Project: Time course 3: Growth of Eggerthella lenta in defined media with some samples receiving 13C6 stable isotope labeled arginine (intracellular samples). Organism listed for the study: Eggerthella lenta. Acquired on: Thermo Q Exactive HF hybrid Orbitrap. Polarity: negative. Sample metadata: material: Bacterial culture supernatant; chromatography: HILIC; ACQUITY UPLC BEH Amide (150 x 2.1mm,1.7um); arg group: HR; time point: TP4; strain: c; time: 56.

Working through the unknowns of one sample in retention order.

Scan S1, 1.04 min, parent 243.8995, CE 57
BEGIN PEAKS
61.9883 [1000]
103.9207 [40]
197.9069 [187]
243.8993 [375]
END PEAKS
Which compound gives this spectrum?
Likely inorganic or metal-containing ion.

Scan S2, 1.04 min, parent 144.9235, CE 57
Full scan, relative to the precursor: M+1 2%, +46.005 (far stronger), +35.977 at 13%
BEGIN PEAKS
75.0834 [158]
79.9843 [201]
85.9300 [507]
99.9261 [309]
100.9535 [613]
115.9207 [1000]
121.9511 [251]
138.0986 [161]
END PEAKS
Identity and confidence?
Likely inorganic or metal-containing ion.

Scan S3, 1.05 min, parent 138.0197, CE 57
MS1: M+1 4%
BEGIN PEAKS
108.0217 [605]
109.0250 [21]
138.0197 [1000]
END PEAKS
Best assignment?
Likely formula C6H5NO3 ([M-H]-, ion C6H4NO3-).

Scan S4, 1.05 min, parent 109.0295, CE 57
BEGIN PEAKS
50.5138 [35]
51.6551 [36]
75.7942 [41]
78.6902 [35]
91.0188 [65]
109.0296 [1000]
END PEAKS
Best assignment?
The ion is C6H5O2-. This scan alone may not settle the call.

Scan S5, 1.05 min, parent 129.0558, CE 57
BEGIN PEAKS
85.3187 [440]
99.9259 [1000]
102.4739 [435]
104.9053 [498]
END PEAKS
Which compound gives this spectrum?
The ion is C6H9O3-. This scan alone may not settle the call. Some main peaks are unassigned, so the spectrum may be mixed. The spectrum may be mixed.

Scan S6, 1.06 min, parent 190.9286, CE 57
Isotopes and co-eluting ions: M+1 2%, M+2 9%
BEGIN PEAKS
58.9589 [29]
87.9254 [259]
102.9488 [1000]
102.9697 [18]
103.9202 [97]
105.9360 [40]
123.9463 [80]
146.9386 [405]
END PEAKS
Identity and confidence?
Likely inorganic or metal-containing ion.

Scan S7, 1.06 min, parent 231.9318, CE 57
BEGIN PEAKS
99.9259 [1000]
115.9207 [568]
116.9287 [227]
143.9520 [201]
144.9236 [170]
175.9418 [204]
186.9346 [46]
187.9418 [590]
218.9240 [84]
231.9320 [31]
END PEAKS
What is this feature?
Likely inorganic or metal-containing ion.

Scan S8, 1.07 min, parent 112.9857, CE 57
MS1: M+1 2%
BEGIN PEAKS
68.9958 [1000] [CF3-]
112.9855 [40] [C2F3O2- (precursor)]
END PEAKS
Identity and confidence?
The ion is C2F3O2-. Possibly formed in the source.
